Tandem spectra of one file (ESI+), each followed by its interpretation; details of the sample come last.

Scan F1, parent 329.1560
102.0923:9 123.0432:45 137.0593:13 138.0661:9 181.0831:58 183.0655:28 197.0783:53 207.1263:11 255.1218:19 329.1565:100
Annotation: Ion C14H26NaO7+, likely [M+Na]+ of C14H26O7; structure open. A better scan would help confirm this. (p = 0.75). Observed at 2.5 min.
Peaks: 137.0593 C8H9O2+; 181.0831 C8H14NaO3+; 197.0783 C8H14NaO4+; 255.1218 C11H20NaO5+; 329.1565 C14H26NaO7+ precursor

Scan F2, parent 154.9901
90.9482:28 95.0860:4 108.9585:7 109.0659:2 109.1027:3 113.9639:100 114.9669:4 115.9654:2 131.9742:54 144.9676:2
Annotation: Reads as inorganic or metal-containing ion. (p = 0.80). Observed at 2.5 min.

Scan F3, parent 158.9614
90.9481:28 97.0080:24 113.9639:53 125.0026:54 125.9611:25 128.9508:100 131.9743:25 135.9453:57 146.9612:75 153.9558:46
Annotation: Reads as inorganic or metal-containing ion. (p = 0.80). Observed at 2.5 min.

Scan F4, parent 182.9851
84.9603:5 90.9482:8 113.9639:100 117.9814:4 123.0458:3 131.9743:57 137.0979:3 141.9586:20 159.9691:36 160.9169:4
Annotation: Reads as inorganic or metal-containing ion. (p = 0.80). Observed at 2.5 min.

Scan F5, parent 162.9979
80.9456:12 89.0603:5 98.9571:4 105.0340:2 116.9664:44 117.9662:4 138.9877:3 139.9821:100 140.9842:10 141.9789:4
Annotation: Reads as inorganic or metal-containing ion. (p = 0.80). Observed at 2.5 min.

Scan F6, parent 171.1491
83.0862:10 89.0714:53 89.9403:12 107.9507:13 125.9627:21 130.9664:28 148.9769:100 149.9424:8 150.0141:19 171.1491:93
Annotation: The ion is C9H19N2O+. A better scan would help confirm this. Much of the strong signal is not assigned to this ion. Observed at 2.6 min.

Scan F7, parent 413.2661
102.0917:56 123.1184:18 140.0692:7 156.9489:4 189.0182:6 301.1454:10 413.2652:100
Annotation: The ion is C24H38NaO4+. A better scan would help confirm this. Observed at 2.6 min.

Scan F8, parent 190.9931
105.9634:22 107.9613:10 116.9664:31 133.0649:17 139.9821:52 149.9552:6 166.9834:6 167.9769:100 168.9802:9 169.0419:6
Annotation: Reads as inorganic or metal-containing ion. (p = 0.80). Observed at 2.6 min.

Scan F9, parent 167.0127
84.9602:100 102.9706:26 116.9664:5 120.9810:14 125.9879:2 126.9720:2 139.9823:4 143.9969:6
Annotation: Reads as inorganic or metal-containing ion. (p = 0.80). Observed at 2.6 min.

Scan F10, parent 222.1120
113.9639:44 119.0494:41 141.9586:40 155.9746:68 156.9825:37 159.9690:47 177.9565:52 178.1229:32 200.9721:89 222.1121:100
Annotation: The ion is C12H16NO3+. A better scan would help confirm this. Much of the strong signal is not assigned to this ion. Observed at 2.6 min.

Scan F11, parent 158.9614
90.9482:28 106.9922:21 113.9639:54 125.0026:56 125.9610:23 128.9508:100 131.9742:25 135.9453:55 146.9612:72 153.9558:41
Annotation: Reads as inorganic or metal-containing ion. (p = 0.80). Observed at 2.6 min.

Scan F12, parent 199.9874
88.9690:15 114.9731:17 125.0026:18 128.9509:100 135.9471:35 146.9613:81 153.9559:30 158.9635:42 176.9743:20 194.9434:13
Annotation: Reads as inorganic or metal-containing ion. (p = 0.80). Observed at 2.6 min.

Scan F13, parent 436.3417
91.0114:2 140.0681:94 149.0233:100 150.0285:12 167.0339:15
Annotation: Best ion formula, uncertain: C26H46NO4+. Class: Benzene and substituted derivatives. (p = 0.72). Observed at 2.6 min.
Peaks: 149.0233 C8H5O3+; 167.0339 C8H7O4+

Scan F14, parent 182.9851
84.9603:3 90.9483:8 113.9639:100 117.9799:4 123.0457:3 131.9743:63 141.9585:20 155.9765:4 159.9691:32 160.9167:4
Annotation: Reads as inorganic or metal-containing ion. (p = 0.80). Observed at 2.6 min.

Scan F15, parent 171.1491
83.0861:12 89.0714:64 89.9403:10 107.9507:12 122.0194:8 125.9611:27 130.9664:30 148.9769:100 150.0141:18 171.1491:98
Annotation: The ion is C9H19N2O+. A better scan would help confirm this. Much of the strong signal is not assigned to this ion. Observed at 2.6 min.

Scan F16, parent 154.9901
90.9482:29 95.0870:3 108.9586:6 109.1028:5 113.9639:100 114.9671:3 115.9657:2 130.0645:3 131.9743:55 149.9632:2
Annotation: Reads as inorganic or metal-containing ion. (p = 0.80). Observed at 2.7 min.

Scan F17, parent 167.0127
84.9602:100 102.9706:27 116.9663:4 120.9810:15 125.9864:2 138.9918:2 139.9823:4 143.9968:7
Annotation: Reads as inorganic or metal-containing ion. (p = 0.80). Observed at 2.7 min.

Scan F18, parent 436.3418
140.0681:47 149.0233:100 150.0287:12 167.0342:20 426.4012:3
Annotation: Best ion formula, uncertain: C26H46NO4+. Class: Benzene and substituted derivatives. (p = 0.72). Observed at 2.7 min.
Peaks: 149.0233 C8H5O3+; 167.0342 C8H7O4+

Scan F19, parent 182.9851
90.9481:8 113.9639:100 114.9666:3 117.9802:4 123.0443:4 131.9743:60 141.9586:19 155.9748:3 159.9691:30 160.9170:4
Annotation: Reads as inorganic or metal-containing ion. (p = 0.80). Observed at 2.7 min.

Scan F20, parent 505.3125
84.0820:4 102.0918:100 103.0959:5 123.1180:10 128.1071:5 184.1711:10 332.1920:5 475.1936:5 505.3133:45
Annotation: Best ion formula, uncertain: C22H47O12+. What was isolated is the M+2 isotope of that ion. Observed at 2.7 min.

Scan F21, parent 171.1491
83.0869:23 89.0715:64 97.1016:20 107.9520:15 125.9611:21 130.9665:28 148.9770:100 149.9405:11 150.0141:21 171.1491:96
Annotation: The ion is C9H19N2O+. A better scan would help confirm this. Much of the strong signal is not assigned to this ion. Observed at 2.7 min.

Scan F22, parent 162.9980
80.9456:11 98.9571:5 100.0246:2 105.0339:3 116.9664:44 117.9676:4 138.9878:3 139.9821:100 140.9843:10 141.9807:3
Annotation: Reads as inorganic or metal-containing ion. (p = 0.80). Observed at 2.7 min.

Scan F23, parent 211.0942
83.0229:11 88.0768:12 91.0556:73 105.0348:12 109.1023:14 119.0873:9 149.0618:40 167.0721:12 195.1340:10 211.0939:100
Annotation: Best ion formula, uncertain: C9H16NaO4+. A better scan would help confirm this. Observed at 2.8 min.

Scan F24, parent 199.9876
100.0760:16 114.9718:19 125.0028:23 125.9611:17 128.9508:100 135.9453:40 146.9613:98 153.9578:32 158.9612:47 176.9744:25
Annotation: Reads as inorganic or metal-containing ion. (p = 0.80). Observed at 2.8 min.

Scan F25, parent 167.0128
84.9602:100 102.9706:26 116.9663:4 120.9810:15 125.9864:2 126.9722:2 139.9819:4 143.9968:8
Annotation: Reads as inorganic or metal-containing ion. (p = 0.80). Observed at 2.8 min.

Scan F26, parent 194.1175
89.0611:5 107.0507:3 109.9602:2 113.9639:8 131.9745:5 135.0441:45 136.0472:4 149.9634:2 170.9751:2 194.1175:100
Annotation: The ion is C11H16NO2+. A better scan would help confirm this. (p = 0.98). Observed at 2.8 min.
Peaks: 135.0441 C8H7O2+; 194.1175 C11H16NO2+ precursor

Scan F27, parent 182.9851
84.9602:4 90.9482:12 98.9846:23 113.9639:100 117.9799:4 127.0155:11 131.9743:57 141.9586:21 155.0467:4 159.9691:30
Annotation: Reads as inorganic or metal-containing ion. (p = 0.80). Observed at 2.8 min.

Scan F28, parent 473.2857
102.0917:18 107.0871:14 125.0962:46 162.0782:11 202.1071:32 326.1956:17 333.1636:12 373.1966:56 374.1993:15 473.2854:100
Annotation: Fragments with one fitting formula: 102.0917 C5H12NO+. Observed at 2.8 min.

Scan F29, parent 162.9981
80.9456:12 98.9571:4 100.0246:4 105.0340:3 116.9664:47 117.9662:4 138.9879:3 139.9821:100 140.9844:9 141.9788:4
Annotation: Reads as inorganic or metal-containing ion. (p = 0.80). Observed at 2.8 min.

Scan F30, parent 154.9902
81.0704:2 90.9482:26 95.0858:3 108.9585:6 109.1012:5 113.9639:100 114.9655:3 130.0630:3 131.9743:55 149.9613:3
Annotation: Reads as inorganic or metal-containing ion. (p = 0.80). Observed at 2.9 min.

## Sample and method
Listed for the study as a whole: Homo sapiens, environmental samples
Instrument: Orbitrap (Q-Exactive)
Study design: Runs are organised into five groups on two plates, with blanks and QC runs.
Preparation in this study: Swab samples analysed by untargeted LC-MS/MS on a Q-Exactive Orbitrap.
Sample: material: swab
